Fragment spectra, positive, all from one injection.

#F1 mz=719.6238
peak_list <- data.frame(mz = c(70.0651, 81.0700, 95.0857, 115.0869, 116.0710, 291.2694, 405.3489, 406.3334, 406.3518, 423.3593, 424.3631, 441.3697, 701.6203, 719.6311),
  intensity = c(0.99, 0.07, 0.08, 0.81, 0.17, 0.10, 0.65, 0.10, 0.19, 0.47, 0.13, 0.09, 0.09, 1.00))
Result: Ion C44H83N2O5+, likely [M+H]+ of C44H82N2O5; structure open. Likely class: Carboxylic acids and derivatives. Estimated probability 0.96. Retention 25.3 min.
Fragment ions: m/z 719.6311 C44H83N2O5+ (precursor) | m/z 701.6203 C44H81N2O4+ (loss of H2O) | m/z 441.3697 C25H49N2O4+ | m/z 423.3593 C25H47N2O3+ | m/z 406.3334 C25H44NO3+ | m/z 405.3489 C25H45N2O2+ | m/z 291.2694 C20H35O+ | m/z 116.0710 C5H10NO2+ | m/z 115.0869 C5H11N2O+ | m/z 95.0857 C7H11+ | m/z 81.0700 C6H9+ | m/z 70.0651 C4H8N+
Ranked candidates for C44H82N2O5 [M+H]+: 0.13 CCCCCCCCC=CC(CCCCCCCCC(=O)NC(CCCN)C(=O)O)OC(=O)CCCCCCCC=CCCCCCCCCC | 0.06 CCCCCCCCC=CCCCCCCCC(CC(=O)NC(CCCN)C(=O)O)OC(=O)CCCCCCCC=CCCCCCCCCC (in silico) | 0.81 something else

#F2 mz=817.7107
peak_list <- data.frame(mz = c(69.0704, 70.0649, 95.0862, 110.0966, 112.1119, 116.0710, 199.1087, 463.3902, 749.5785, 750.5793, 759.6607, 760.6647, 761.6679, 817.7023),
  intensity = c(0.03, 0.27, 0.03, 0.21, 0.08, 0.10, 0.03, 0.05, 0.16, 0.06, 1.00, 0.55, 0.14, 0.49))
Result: Fragments with one fitting formula: 116.0710 C5H10NO2+, 112.1119 C7H14N+, 110.0966 C7H12N+, 70.0649 C4H8N+. Often a marker: 70.0649 (proline immonium); isomers are possible. Formula: undetermined. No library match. Retention 25.3 min.

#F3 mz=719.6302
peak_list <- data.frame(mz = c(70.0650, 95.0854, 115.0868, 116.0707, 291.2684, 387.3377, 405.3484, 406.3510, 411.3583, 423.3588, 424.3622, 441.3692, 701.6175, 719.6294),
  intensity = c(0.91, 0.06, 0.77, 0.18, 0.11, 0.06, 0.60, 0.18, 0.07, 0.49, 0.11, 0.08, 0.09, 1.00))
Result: Ion C44H83N2O5+, likely [M+H]+ of C44H82N2O5; structure open. Estimated probability 0.96. Retention 25.1 min.
Fragment ions: m/z 719.6294 C44H83N2O5+ (precursor) | m/z 701.6175 C44H81N2O4+ (loss of H2O) | m/z 441.3692 C25H49N2O4+ | m/z 423.3588 C25H47N2O3+ | m/z 411.3583 C24H47N2O3+ | m/z 405.3484 C25H45N2O2+ | m/z 387.3377 C25H43N2O+ | m/z 291.2684 C20H35O+ | m/z 116.0707 C5H10NO2+ | m/z 115.0868 C5H11N2O+ | m/z 95.0854 C7H11+ | m/z 70.0650 C4H8N+
Ranked candidates for C44H82N2O5 [M+H]+: 0.13 CCCCCCCCC=CC(CCCCCCCCC(=O)NC(CCCN)C(=O)O)OC(=O)CCCCCCCC=CCCCCCCCCC | 0.06 CCCCCCCCC=CCCCCCCCC(CC(=O)NC(CCCN)C(=O)O)OC(=O)CCCCCCCC=CCCCCCCCCC (in silico) | 0.81 something else

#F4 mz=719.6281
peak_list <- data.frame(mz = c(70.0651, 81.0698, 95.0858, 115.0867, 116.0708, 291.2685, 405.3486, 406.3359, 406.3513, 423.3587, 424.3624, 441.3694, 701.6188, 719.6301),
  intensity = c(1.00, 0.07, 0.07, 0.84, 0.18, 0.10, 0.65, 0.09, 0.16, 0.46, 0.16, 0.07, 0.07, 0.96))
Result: Ion C44H83N2O5+, likely [M+H]+ of C44H82N2O5; structure open. A better scan would help confirm this. Estimated probability 0.89. Retention 25.1 min.
Fragment ions: m/z 719.6301 C44H83N2O5+ (precursor) | m/z 701.6188 C44H81N2O4+ (loss of H2O) | m/z 441.3694 C25H49N2O4+ | m/z 423.3587 C25H47N2O3+ | m/z 405.3486 C25H45N2O2+ | m/z 291.2685 C20H35O+ | m/z 116.0708 C5H10NO2+ | m/z 115.0867 C5H11N2O+ | m/z 95.0858 C7H11+ | m/z 81.0698 C6H9+ | m/z 70.0651 C4H8N+
Ranked candidates for C44H82N2O5 [M+H]+: 0.12 CCCCCCCCC=CC(CCCCCCCCC(=O)NC(CCCN)C(=O)O)OC(=O)CCCCCCCC=CCCCCCCCCC | 0.05 CCCCCCCCC=CCCCCCCCC(CC(=O)NC(CCCN)C(=O)O)OC(=O)CCCCCCCC=CCCCCCCCCC (in silico) | 0.83 something else

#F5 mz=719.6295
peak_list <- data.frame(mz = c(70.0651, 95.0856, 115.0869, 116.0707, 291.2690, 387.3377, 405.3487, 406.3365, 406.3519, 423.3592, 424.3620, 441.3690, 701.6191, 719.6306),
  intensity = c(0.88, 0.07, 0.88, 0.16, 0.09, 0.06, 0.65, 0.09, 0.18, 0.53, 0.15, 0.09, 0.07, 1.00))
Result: Ion C44H83N2O5+, likely [M+H]+ of C44H82N2O5; structure open. Estimated probability 0.96. Retention 25.2 min.
Fragment ions: m/z 719.6306 C44H83N2O5+ (precursor) | m/z 701.6191 C44H81N2O4+ (loss of H2O) | m/z 441.3690 C25H49N2O4+ | m/z 423.3592 C25H47N2O3+ | m/z 405.3487 C25H45N2O2+ | m/z 387.3377 C25H43N2O+ | m/z 291.2690 C20H35O+ | m/z 116.0707 C5H10NO2+ | m/z 115.0869 C5H11N2O+ | m/z 95.0856 C7H11+ | m/z 70.0651 C4H8N+
Ranked candidates for C44H82N2O5 [M+H]+: 0.13 CCCCCCCCC=CC(CCCCCCCCC(=O)NC(CCCN)C(=O)O)OC(=O)CCCCCCCC=CCCCCCCCCC | 0.06 CCCCCCCCC=CCCCCCCCC(CC(=O)NC(CCCN)C(=O)O)OC(=O)CCCCCCCC=CCCCCCCCCC (in silico) | 0.81 something else

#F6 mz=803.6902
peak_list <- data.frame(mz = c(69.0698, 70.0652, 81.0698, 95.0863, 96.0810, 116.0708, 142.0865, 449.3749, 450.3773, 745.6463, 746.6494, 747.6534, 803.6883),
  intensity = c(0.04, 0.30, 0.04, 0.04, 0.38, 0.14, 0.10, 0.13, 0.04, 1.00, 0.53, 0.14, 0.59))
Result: Fragments with one fitting formula: 116.0708 C5H10NO2+, 96.0810 C6H10N+, 70.0652 C4H8N+. Often a marker: 70.0652 (proline immonium); isomers are possible. Formula: undetermined. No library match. Retention 25.4 min.

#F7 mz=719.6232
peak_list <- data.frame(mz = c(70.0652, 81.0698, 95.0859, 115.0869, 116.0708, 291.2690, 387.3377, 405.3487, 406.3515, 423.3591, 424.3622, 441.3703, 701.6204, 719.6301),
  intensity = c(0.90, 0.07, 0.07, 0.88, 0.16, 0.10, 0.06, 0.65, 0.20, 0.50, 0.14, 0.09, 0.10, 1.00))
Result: Ion C44H83N2O5+, likely [M+H]+ of C44H82N2O5; structure open. Estimated probability 0.96. Retention 25.1 min.
Fragment ions: m/z 719.6301 C44H83N2O5+ (precursor) | m/z 701.6204 C44H81N2O4+ (loss of H2O) | m/z 441.3703 C25H49N2O4+ | m/z 423.3591 C25H47N2O3+ | m/z 405.3487 C25H45N2O2+ | m/z 387.3377 C25H43N2O+ | m/z 291.2690 C20H35O+ | m/z 116.0708 C5H10NO2+ | m/z 115.0869 C5H11N2O+ | m/z 95.0859 C7H11+ | m/z 81.0698 C6H9+ | m/z 70.0652 C4H8N+
Ranked candidates for C44H82N2O5 [M+H]+: 0.13 CCCCCCCCC=CC(CCCCCCCCC(=O)NC(CCCN)C(=O)O)OC(=O)CCCCCCCC=CCCCCCCCCC | 0.06 CCCCCCCCC=CCCCCCCCC(CC(=O)NC(CCCN)C(=O)O)OC(=O)CCCCCCCC=CCCCCCCCCC (in silico) | 0.81 something else

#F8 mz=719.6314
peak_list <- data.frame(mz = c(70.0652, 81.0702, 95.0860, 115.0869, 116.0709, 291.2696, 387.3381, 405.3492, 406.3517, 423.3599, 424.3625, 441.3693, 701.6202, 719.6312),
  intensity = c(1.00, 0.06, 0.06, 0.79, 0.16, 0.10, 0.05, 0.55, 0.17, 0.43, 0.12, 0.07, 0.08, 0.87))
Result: Ion C44H83N2O5+, likely [M+H]+ of C44H82N2O5; structure open. Estimated probability 0.96. Retention 25.2 min.
Fragment ions: m/z 719.6312 C44H83N2O5+ (precursor) | m/z 701.6202 C44H81N2O4+ (loss of H2O) | m/z 441.3693 C25H49N2O4+ | m/z 423.3599 C25H47N2O3+ | m/z 405.3492 C25H45N2O2+ | m/z 387.3381 C25H43N2O+ | m/z 291.2696 C20H35O+ | m/z 116.0709 C5H10NO2+ | m/z 115.0869 C5H11N2O+ | m/z 95.0860 C7H11+ | m/z 81.0702 C6H9+ | m/z 70.0652 C4H8N+
Ranked candidates for C44H82N2O5 [M+H]+: 0.13 CCCCCCCCC=CC(CCCCCCCCC(=O)NC(CCCN)C(=O)O)OC(=O)CCCCCCCC=CCCCCCCCCC | 0.06 CCCCCCCCC=CCCCCCCCC(CC(=O)NC(CCCN)C(=O)O)OC(=O)CCCCCCCC=CCCCCCCCCC (in silico) | 0.81 something else

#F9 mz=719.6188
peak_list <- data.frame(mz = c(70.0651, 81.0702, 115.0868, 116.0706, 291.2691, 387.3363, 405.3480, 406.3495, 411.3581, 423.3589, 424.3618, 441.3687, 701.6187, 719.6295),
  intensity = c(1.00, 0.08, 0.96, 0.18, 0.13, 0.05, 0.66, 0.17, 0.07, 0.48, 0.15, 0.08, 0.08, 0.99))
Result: Fragments with one fitting formula: 116.0706 C5H10NO2+, 115.0868 C5H11N2O+, 81.0702 C6H9+, 70.0651 C4H8N+. Often a marker: 70.0651 (proline immonium); isomers are possible. Formula: undetermined. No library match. Retention 25.4 min.

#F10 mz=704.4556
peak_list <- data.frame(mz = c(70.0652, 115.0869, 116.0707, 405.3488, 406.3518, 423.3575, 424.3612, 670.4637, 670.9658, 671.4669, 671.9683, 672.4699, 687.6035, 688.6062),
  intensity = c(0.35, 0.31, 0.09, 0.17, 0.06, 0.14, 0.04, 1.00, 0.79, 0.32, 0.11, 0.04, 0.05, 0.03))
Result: Losses from the precursor: H2S to 670.4637. Fragments with one fitting formula: 116.0707 C5H10NO2+, 115.0869 C5H11N2O+, 70.0652 C4H8N+. Often a marker: 70.0652 (proline immonium); isomers are possible. Formula: undetermined. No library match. Retention 26.0 min.

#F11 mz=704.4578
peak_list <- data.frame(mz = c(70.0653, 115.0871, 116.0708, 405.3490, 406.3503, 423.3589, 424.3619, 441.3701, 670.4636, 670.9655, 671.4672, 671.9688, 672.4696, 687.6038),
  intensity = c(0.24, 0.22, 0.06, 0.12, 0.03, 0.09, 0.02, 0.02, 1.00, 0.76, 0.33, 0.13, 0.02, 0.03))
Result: Fragments with one fitting formula: 116.0708 C5H10NO2+, 115.0871 C5H11N2O+, 70.0653 C4H8N+. Often a marker: 70.0653 (proline immonium); isomers are possible. Formula: undetermined. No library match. Retention 26.0 min.

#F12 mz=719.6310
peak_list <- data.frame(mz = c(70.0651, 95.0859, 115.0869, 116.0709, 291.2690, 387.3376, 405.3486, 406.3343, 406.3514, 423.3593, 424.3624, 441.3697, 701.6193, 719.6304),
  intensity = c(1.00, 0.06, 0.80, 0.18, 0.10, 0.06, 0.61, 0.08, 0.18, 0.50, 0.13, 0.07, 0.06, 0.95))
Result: Ion C44H83N2O5+, likely [M+H]+ of C44H82N2O5; structure open. Likely class: Carboxylic acids and derivatives. Estimated probability 0.96. Retention 25.9 min.
Fragment ions: m/z 719.6304 C44H83N2O5+ (precursor) | m/z 701.6193 C44H81N2O4+ (loss of H2O) | m/z 441.3697 C25H49N2O4+ | m/z 423.3593 C25H47N2O3+ | m/z 406.3343 C25H44NO3+ | m/z 405.3486 C25H45N2O2+ | m/z 387.3376 C25H43N2O+ | m/z 291.2690 C20H35O+ | m/z 116.0709 C5H10NO2+ | m/z 115.0869 C5H11N2O+ | m/z 95.0859 C7H11+ | m/z 70.0651 C4H8N+
Ranked candidates for C44H82N2O5 [M+H]+: 0.13 CCCCCCCCC=CC(CCCCCCCCC(=O)NC(CCCN)C(=O)O)OC(=O)CCCCCCCC=CCCCCCCCCC | 0.06 CCCCCCCCC=CCCCCCCCC(CC(=O)NC(CCCN)C(=O)O)OC(=O)CCCCCCCC=CCCCCCCCCC (in silico) | 0.81 something else

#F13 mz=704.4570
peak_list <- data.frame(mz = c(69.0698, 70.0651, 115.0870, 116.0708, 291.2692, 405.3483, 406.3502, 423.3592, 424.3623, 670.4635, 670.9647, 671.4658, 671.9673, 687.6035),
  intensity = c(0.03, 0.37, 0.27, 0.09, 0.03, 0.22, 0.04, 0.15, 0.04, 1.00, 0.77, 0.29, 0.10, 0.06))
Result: Fragments with one fitting formula: 116.0708 C5H10NO2+, 115.0870 C5H11N2O+, 70.0651 C4H8N+. Often a marker: 70.0651 (proline immonium); isomers are possible. Formula: undetermined. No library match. Retention 26.0 min.

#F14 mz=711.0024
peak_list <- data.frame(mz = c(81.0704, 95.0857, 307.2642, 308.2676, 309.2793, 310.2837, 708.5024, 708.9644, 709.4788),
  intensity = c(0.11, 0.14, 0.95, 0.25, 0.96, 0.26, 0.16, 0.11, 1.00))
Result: Fragments with one fitting formula: 95.0857 C7H11+, 81.0704 C6H9+. Formula: undetermined. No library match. Retention 25.1 min.

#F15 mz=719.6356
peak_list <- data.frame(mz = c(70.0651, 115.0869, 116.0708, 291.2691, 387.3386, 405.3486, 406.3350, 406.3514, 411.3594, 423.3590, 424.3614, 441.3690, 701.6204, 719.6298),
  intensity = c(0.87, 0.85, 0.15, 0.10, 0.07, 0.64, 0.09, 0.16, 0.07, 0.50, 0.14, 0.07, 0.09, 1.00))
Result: Ion C44H83N2O5+, likely [M+H]+ of C44H82N2O5; structure open. Estimated probability 0.96. Retention 25.5 min.
Fragment ions: m/z 719.6298 C44H83N2O5+ (precursor) | m/z 701.6204 C44H81N2O4+ (loss of H2O) | m/z 441.3690 C25H49N2O4+ | m/z 423.3590 C25H47N2O3+ | m/z 411.3594 C24H47N2O3+ | m/z 406.3350 C25H44NO3+ | m/z 405.3486 C25H45N2O2+ | m/z 387.3386 C25H43N2O+ | m/z 291.2691 C20H35O+ | m/z 116.0708 C5H10NO2+ | m/z 115.0869 C5H11N2O+ | m/z 70.0651 C4H8N+
Ranked candidates for C44H82N2O5 [M+H]+: 0.13 CCCCCCCCC=CC(CCCCCCCCC(=O)NC(CCCN)C(=O)O)OC(=O)CCCCCCCC=CCCCCCCCCC | 0.06 CCCCCCCCC=CCCCCCCCC(CC(=O)NC(CCCN)C(=O)O)OC(=O)CCCCCCCC=CCCCCCCCCC (in silico) | 0.81 something else

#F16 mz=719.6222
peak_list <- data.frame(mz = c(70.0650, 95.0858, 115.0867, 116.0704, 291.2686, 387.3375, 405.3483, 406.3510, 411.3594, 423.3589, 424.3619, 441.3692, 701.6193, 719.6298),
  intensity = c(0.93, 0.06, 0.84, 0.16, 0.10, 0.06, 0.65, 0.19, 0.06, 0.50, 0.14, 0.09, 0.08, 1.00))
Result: Ion C44H83N2O5+, likely [M+H]+ of C44H82N2O5; structure open. Estimated probability 0.96. Retention 25.6 min.
Fragment ions: m/z 719.6298 C44H83N2O5+ (precursor) | m/z 701.6193 C44H81N2O4+ (loss of H2O) | m/z 441.3692 C25H49N2O4+ | m/z 423.3589 C25H47N2O3+ | m/z 411.3594 C24H47N2O3+ | m/z 405.3483 C25H45N2O2+ | m/z 387.3375 C25H43N2O+ | m/z 291.2686 C20H35O+ | m/z 116.0704 C5H10NO2+ | m/z 115.0867 C5H11N2O+ | m/z 95.0858 C7H11+ | m/z 70.0650 C4H8N+
Ranked candidates for C44H82N2O5 [M+H]+: 0.13 CCCCCCCCC=CC(CCCCCCCCC(=O)NC(CCCN)C(=O)O)OC(=O)CCCCCCCC=CCCCCCCCCC | 0.06 CCCCCCCCC=CCCCCCCCC(CC(=O)NC(CCCN)C(=O)O)OC(=O)CCCCCCCC=CCCCCCCCCC (in silico) | 0.81 something else

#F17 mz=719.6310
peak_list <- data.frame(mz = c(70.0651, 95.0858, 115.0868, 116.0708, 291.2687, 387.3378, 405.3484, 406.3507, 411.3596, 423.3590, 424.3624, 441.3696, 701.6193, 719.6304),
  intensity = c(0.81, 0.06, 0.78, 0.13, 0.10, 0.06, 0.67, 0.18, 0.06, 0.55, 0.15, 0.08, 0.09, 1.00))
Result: Ion C44H83N2O5+, likely [M+H]+ of C44H82N2O5; structure open. Estimated probability 0.96. Retention 25.9 min.
Fragment ions: m/z 719.6304 C44H83N2O5+ (precursor) | m/z 701.6193 C44H81N2O4+ (loss of H2O) | m/z 441.3696 C25H49N2O4+ | m/z 423.3590 C25H47N2O3+ | m/z 411.3596 C24H47N2O3+ | m/z 405.3484 C25H45N2O2+ | m/z 387.3378 C25H43N2O+ | m/z 291.2687 C20H35O+ | m/z 116.0708 C5H10NO2+ | m/z 115.0868 C5H11N2O+ | m/z 95.0858 C7H11+ | m/z 70.0651 C4H8N+
Ranked candidates for C44H82N2O5 [M+H]+: 0.13 CCCCCCCCC=CC(CCCCCCCCC(=O)NC(CCCN)C(=O)O)OC(=O)CCCCCCCC=CCCCCCCCCC | 0.06 CCCCCCCCC=CCCCCCCCC(CC(=O)NC(CCCN)C(=O)O)OC(=O)CCCCCCCC=CCCCCCCCCC (in silico) | 0.81 something else

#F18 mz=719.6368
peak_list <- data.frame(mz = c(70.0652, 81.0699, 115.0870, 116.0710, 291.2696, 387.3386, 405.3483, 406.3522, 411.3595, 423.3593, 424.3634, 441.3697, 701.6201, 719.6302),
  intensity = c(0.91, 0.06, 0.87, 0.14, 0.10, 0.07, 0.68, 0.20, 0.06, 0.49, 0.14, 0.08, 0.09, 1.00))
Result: Fragments with one fitting formula: 116.0710 C5H10NO2+, 115.0870 C5H11N2O+, 81.0699 C6H9+, 70.0652 C4H8N+. Often a marker: 70.0652 (proline immonium); isomers are possible. Formula: undetermined. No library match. Retention 25.2 min.

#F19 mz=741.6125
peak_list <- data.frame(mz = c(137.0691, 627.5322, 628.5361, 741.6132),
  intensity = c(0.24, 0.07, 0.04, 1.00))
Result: Tentatively CCCCCCCC=CCC=CCCCCCCCCCCCCCC(=O)OC(CCCCCC)CCCCCC(=O)NC(CCCN)C(=O)O or a related isomer (C44H82N2O5, [M+Na]+). Likely class: Carboxylic acids and derivatives. Another ion of the same compound would help confirm this. Estimated probability 0.52. Retention 25.2 min.
Fragment ions: m/z 741.6132 C44H82N2NaO5+ (precursor) | m/z 137.0691 C5H10N2NaO+

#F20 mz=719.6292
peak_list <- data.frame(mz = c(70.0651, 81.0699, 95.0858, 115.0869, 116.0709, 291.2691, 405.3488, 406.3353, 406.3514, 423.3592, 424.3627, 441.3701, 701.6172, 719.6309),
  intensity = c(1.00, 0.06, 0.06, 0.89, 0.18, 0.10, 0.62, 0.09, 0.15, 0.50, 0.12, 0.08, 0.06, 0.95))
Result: Ion C44H83N2O5+, likely [M+H]+ of C44H82N2O5; structure open. A better scan would help confirm this. Estimated probability 0.88. Retention 25.2 min.
Fragment ions: m/z 719.6309 C44H83N2O5+ (precursor) | m/z 701.6172 C44H81N2O4+ (loss of H2O) | m/z 441.3701 C25H49N2O4+ | m/z 423.3592 C25H47N2O3+ | m/z 405.3488 C25H45N2O2+ | m/z 291.2691 C20H35O+ | m/z 116.0709 C5H10NO2+ | m/z 115.0869 C5H11N2O+ | m/z 95.0858 C7H11+ | m/z 81.0699 C6H9+ | m/z 70.0651 C4H8N+
Ranked candidates for C44H82N2O5 [M+H]+: 0.12 CCCCCCCCC=CC(CCCCCCCCC(=O)NC(CCCN)C(=O)O)OC(=O)CCCCCCCC=CCCCCCCCCC | 0.05 CCCCCCCCC=CCCCCCCCC(CC(=O)NC(CCCN)C(=O)O)OC(=O)CCCCCCCC=CCCCCCCCCC (in silico) | 0.83 something else

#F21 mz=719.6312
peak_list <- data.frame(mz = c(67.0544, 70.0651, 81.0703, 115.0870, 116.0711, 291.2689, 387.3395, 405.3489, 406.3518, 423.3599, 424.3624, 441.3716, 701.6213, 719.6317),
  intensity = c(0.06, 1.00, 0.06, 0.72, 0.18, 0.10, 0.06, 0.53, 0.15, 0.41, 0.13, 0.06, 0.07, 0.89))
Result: Ion C44H83N2O5+, likely [M+H]+ of C44H82N2O5; structure open. Likely class: Carboxylic acids and derivatives. Estimated probability 0.96. Retention 25.1 min.
Fragment ions: m/z 719.6317 C44H83N2O5+ (precursor) | m/z 701.6213 C44H81N2O4+ (loss of H2O) | m/z 441.3716 C25H49N2O4+ | m/z 423.3599 C25H47N2O3+ | m/z 405.3489 C25H45N2O2+ | m/z 387.3395 C25H43N2O+ | m/z 291.2689 C20H35O+ | m/z 116.0711 C5H10NO2+ | m/z 115.0870 C5H11N2O+ | m/z 81.0703 C6H9+ | m/z 70.0651 C4H8N+ | m/z 67.0544 C5H7+
Ranked candidates for C44H82N2O5 [M+H]+: 0.13 CCCCCCCCC=CC(CCCCCCCCC(=O)NC(CCCN)C(=O)O)OC(=O)CCCCCCCC=CCCCCCCCCC | 0.06 CCCCCCCCC=CCCCCCCCC(CC(=O)NC(CCCN)C(=O)O)OC(=O)CCCCCCCC=CCCCCCCCCC (in silico) | 0.81 something else

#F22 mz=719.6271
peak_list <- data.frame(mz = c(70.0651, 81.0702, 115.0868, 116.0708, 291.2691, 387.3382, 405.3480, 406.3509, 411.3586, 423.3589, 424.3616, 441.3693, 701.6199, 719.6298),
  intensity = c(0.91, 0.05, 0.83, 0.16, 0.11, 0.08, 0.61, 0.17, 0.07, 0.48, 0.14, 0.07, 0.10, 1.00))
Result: Ion C44H83N2O5+, likely [M+H]+ of C44H82N2O5; structure open. A better scan would help confirm this. Estimated probability 0.81. Retention 25.5 min.
Fragment ions: m/z 719.6298 C44H83N2O5+ (precursor) | m/z 701.6199 C44H81N2O4+ (loss of H2O) | m/z 441.3693 C25H49N2O4+ | m/z 423.3589 C25H47N2O3+ | m/z 411.3586 C24H47N2O3+ | m/z 405.3480 C25H45N2O2+ | m/z 387.3382 C25H43N2O+ | m/z 291.2691 C20H35O+ | m/z 116.0708 C5H10NO2+ | m/z 115.0868 C5H11N2O+ | m/z 81.0702 C6H9+ | m/z 70.0651 C4H8N+
Ranked candidates for C44H82N2O5 [M+H]+: 0.11 CCCCCCCCC=CC(CCCCCCCCC(=O)NC(CCCN)C(=O)O)OC(=O)CCCCCCCC=CCCCCCCCCC | 0.05 CCCCCCCCC=CCCCCCCCC(CC(=O)NC(CCCN)C(=O)O)OC(=O)CCCCCCCC=CCCCCCCCCC (in silico) | 0.84 something else

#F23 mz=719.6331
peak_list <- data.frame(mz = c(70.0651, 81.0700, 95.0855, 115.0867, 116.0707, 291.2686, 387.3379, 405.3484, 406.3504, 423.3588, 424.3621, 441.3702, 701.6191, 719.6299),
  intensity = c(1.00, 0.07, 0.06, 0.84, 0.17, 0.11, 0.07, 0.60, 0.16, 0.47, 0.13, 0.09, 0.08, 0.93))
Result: Ion C44H83N2O5+, likely [M+H]+ of C44H82N2O5; structure open. Estimated probability 0.96. Retention 25.8 min.
Fragment ions: m/z 719.6299 C44H83N2O5+ (precursor) | m/z 701.6191 C44H81N2O4+ (loss of H2O) | m/z 441.3702 C25H49N2O4+ | m/z 423.3588 C25H47N2O3+ | m/z 405.3484 C25H45N2O2+ | m/z 387.3379 C25H43N2O+ | m/z 291.2686 C20H35O+ | m/z 116.0707 C5H10NO2+ | m/z 115.0867 C5H11N2O+ | m/z 95.0855 C7H11+ | m/z 81.0700 C6H9+ | m/z 70.0651 C4H8N+
Ranked candidates for C44H82N2O5 [M+H]+: 0.13 CCCCCCCCC=CC(CCCCCCCCC(=O)NC(CCCN)C(=O)O)OC(=O)CCCCCCCC=CCCCCCCCCC | 0.06 CCCCCCCCC=CCCCCCCCC(CC(=O)NC(CCCN)C(=O)O)OC(=O)CCCCCCCC=CCCCCCCCCC (in silico) | 0.81 something else

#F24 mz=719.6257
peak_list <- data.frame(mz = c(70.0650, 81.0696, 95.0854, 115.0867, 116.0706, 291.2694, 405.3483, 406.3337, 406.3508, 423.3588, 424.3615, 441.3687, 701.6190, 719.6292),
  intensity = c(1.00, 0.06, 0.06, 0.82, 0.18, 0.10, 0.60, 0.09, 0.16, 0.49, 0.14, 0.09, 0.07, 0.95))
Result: Ion C44H83N2O5+, likely [M+H]+ of C44H82N2O5; structure open. Estimated probability 0.96. Retention 25.3 min.
Fragment ions: m/z 719.6292 C44H83N2O5+ (precursor) | m/z 701.6190 C44H81N2O4+ (loss of H2O) | m/z 441.3687 C25H49N2O4+ | m/z 423.3588 C25H47N2O3+ | m/z 406.3337 C25H44NO3+ | m/z 405.3483 C25H45N2O2+ | m/z 291.2694 C20H35O+ | m/z 116.0706 C5H10NO2+ | m/z 115.0867 C5H11N2O+ | m/z 95.0854 C7H11+ | m/z 81.0696 C6H9+ | m/z 70.0650 C4H8N+
Ranked candidates for C44H82N2O5 [M+H]+: 0.13 CCCCCCCCC=CC(CCCCCCCCC(=O)NC(CCCN)C(=O)O)OC(=O)CCCCCCCC=CCCCCCCCCC | 0.06 CCCCCCCCC=CCCCCCCCC(CC(=O)NC(CCCN)C(=O)O)OC(=O)CCCCCCCC=CCCCCCCCCC (in silico) | 0.81 something else

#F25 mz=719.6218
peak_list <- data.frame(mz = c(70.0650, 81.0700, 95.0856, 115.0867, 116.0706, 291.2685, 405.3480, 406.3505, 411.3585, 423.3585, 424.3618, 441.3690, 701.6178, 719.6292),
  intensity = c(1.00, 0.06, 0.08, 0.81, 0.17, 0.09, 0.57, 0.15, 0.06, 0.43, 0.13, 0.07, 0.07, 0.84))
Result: Fragments with one fitting formula: 116.0706 C5H10NO2+, 115.0867 C5H11N2O+, 95.0856 C7H11+, 81.0700 C6H9+, 70.0650 C4H8N+. Often a marker: 70.0650 (proline immonium); isomers are possible. Formula: undetermined. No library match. Retention 26.0 min.

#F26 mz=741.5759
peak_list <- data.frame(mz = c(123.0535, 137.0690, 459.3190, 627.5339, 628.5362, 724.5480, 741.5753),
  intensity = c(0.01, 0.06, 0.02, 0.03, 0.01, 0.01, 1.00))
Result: Losses from the precursor: NH3 to 724.5480. Tentative formulas, best first: C45H77N2O6+ 0.28; C43H78N2NaO6+ 0.19; C40H77N4O8+ 0.10. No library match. Retention 25.7 min.

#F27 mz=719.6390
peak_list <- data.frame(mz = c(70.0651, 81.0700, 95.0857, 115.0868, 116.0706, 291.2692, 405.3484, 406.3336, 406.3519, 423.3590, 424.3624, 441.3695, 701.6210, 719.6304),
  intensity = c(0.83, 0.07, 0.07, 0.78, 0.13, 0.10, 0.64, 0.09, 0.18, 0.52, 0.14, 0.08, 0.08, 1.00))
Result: Fragments with one fitting formula: 116.0706 C5H10NO2+, 115.0868 C5H11N2O+, 95.0857 C7H11+, 81.0700 C6H9+, 70.0651 C4H8N+. Often a marker: 70.0651 (proline immonium); isomers are possible. Formula: undetermined. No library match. Retention 25.4 min.

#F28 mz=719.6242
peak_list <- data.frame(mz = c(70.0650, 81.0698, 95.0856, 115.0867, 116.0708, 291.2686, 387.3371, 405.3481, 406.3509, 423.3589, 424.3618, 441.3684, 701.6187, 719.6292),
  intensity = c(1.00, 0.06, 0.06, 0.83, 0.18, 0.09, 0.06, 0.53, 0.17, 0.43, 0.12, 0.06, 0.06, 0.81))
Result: Ion C44H83N2O5+, likely [M+H]+ of C44H82N2O5; structure open. Likely class: Carboxylic acids and derivatives. Estimated probability 0.96. Retention 25.9 min.
Fragment ions: m/z 719.6292 C44H83N2O5+ (precursor) | m/z 701.6187 C44H81N2O4+ (loss of H2O) | m/z 441.3684 C25H49N2O4+ | m/z 423.3589 C25H47N2O3+ | m/z 405.3481 C25H45N2O2+ | m/z 387.3371 C25H43N2O+ | m/z 291.2686 C20H35O+ | m/z 116.0708 C5H10NO2+ | m/z 115.0867 C5H11N2O+ | m/z 95.0856 C7H11+ | m/z 81.0698 C6H9+ | m/z 70.0650 C4H8N+
Ranked candidates for C44H82N2O5 [M+H]+: 0.13 CCCCCCCCC=CC(CCCCCCCCC(=O)NC(CCCN)C(=O)O)OC(=O)CCCCCCCC=CCCCCCCCCC | 0.06 CCCCCCCCC=CCCCCCCCC(CC(=O)NC(CCCN)C(=O)O)OC(=O)CCCCCCCC=CCCCCCCCCC (in silico) | 0.81 something else

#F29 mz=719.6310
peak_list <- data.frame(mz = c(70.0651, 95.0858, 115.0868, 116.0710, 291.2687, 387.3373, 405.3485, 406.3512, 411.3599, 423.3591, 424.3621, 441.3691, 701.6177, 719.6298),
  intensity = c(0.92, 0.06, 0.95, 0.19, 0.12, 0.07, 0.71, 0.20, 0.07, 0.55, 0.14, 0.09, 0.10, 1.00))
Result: Ion C44H83N2O5+, likely [M+H]+ of C44H82N2O5; structure open. Estimated probability 0.96. Retention 25.4 min.
Fragment ions: m/z 719.6298 C44H83N2O5+ (precursor) | m/z 701.6177 C44H81N2O4+ (loss of H2O) | m/z 441.3691 C25H49N2O4+ | m/z 423.3591 C25H47N2O3+ | m/z 411.3599 C24H47N2O3+ | m/z 405.3485 C25H45N2O2+ | m/z 387.3373 C25H43N2O+ | m/z 291.2687 C20H35O+ | m/z 116.0710 C5H10NO2+ | m/z 115.0868 C5H11N2O+ | m/z 95.0858 C7H11+ | m/z 70.0651 C4H8N+
Ranked candidates for C44H82N2O5 [M+H]+: 0.13 CCCCCCCCC=CC(CCCCCCCCC(=O)NC(CCCN)C(=O)O)OC(=O)CCCCCCCC=CCCCCCCCCC | 0.06 CCCCCCCCC=CCCCCCCCC(CC(=O)NC(CCCN)C(=O)O)OC(=O)CCCCCCCC=CCCCCCCCCC (in silico) | 0.81 something else

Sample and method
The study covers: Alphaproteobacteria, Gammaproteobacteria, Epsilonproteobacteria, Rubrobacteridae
Acquired on: maXis
Extract: acetone extract of biomass
Material: bacterial cells
Method: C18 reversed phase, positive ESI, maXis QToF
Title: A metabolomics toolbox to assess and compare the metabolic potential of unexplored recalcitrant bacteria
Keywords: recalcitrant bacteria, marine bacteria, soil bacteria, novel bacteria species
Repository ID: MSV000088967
